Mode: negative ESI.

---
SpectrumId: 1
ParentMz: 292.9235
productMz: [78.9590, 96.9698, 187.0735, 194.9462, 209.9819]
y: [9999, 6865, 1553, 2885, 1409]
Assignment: Likely inorganic or metal-containing ion. (p = 0.80). Observed at 9.5 min. Energy setting: 57.

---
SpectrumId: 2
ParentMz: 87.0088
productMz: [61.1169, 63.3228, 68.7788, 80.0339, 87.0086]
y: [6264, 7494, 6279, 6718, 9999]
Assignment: Tentative composition C3H3O3-. A better scan would help confirm this. Much of the strong signal is not assigned to this ion. Observed at 9.5 min. Energy setting: 57.

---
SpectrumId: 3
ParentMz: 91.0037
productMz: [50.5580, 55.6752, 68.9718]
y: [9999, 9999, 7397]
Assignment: Tentative composition C2H3O4-. A better scan would help confirm this. Much of the strong signal is not assigned to this ion. Observed at 9.5 min. Energy setting: 57.

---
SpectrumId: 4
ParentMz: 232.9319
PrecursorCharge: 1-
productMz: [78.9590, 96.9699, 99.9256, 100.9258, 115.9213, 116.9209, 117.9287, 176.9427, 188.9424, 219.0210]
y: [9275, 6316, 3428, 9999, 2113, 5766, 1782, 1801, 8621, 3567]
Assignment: Likely inorganic or metal-containing ion. (p = 0.80). Observed at 9.5 min. Energy setting: 57.

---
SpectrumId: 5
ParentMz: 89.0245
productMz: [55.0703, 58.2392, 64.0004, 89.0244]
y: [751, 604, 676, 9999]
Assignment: Ion formula C3H5O3-; adduct and structure open. A better scan would help confirm this. Observed at 9.5 min. Energy setting: 57.

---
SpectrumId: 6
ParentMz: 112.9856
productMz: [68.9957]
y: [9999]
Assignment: Ion C2F3O2-, likely [M-H]- of C2HF3O2; structure open. Class: Carboxylic acids and derivatives. A better scan would help confirm this. (p = 0.91). Observed at 9.6 min. Energy setting: 57.
Ranked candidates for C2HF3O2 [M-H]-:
  Trifluoroacetic acid, O=C(O)C(F)(F)F (49%)
  2,2-difluoro-2-hydroxyacetyl fluoride, O=C(F)C(O)(F)F (9%)
  difluoromethyl carbonofluoridate, O=C(F)OC(F)F (3%)
  something else (39%)

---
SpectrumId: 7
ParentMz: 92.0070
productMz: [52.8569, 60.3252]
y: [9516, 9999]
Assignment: Tentative composition C2H3O4-. The selected precursor is its M+1 isotope peak. Observed at 9.6 min. Energy setting: 57.

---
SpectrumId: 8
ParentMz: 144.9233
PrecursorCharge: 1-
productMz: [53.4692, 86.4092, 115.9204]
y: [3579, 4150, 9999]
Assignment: Likely inorganic or metal-containing ion. A better scan would help confirm this. (p = 0.78). Observed at 9.6 min. Energy setting: 57.

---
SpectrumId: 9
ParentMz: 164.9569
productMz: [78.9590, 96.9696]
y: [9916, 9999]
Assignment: Likely inorganic or metal-containing ion. A better scan would help confirm this. (p = 0.78). Observed at 9.6 min. Energy setting: 57.

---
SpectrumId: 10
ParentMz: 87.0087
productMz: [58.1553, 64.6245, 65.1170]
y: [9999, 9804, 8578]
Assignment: Tentative composition C3H3O3-. A better scan would help confirm this. Much of the strong signal is not assigned to this ion. Observed at 9.6 min. Energy setting: 57.

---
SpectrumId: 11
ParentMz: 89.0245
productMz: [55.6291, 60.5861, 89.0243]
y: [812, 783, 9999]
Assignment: Ion formula C3H5O3-; adduct and structure open. A better scan would help confirm this. Observed at 9.6 min. Energy setting: 57.

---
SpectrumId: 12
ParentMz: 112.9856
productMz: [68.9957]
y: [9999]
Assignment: [M-H]- of C2HF3O2; best candidate, uncertain: Trifluoroacetic acid, O=C(O)C(F)(F)F. Class: Carboxylic acids and derivatives. A better scan would help confirm this. (p = 0.51). Observed at 9.6 min. Energy setting: 57.
Ranked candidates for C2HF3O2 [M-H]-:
  Trifluoroacetic acid, O=C(O)C(F)(F)F (51%)
  2,2-difluoro-2-hydroxyacetyl fluoride, O=C(F)C(O)(F)F (9%)
  3,3,4-trifluorodioxetane, FC1OOC1(F)F (3%)
  something else (37%)

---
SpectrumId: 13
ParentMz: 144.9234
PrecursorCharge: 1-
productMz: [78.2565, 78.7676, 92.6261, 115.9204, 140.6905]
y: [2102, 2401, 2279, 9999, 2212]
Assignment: Likely inorganic or metal-containing ion. A better scan would help confirm this. (p = 0.78). Observed at 9.6 min. Energy setting: 57.

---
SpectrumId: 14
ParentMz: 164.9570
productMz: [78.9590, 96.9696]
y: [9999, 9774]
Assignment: Likely inorganic or metal-containing ion. A better scan would help confirm this. (p = 0.78). Observed at 9.7 min. Energy setting: 57.

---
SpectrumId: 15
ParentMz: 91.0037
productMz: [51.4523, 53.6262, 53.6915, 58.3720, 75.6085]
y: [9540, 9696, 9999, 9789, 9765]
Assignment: Tentative composition C2H3O4-. A better scan would help confirm this. Much of the strong signal is not assigned to this ion. Observed at 9.7 min. Energy setting: 57.

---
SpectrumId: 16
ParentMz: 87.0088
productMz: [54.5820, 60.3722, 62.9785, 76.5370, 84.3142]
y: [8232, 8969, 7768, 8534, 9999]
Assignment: Tentative composition C3H3O3-. A better scan would help confirm this. Much of the strong signal is not assigned to this ion. Observed at 9.7 min. Energy setting: 57.

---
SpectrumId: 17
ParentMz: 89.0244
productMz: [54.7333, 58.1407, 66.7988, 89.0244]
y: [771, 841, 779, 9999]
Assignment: Ion formula C3H5O3-; adduct and structure open. A better scan would help confirm this. Observed at 9.7 min. Energy setting: 57.

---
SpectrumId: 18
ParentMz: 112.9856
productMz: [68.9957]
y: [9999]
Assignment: Ion C2F3O2-, likely [M-H]- of C2HF3O2; structure open. Class: Carboxylic acids and derivatives. A better scan would help confirm this. (p = 0.91). Observed at 9.7 min. Energy setting: 57.
Ranked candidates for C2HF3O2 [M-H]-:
  Trifluoroacetic acid, O=C(O)C(F)(F)F (48%)
  2,2-difluoro-2-hydroxyacetyl fluoride, O=C(F)C(O)(F)F (9%)
  3,3,4-trifluorodioxetane, FC1OOC1(F)F (4%)
  something else (39%)

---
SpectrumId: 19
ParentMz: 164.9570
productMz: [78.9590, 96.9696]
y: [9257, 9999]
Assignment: Likely inorganic or metal-containing ion. A better scan would help confirm this. (p = 0.78). Observed at 9.7 min. Energy setting: 57.

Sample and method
Acquired on: Thermo Q Exactive HF hybrid Orbitrap
Run details: run type: blank
Title: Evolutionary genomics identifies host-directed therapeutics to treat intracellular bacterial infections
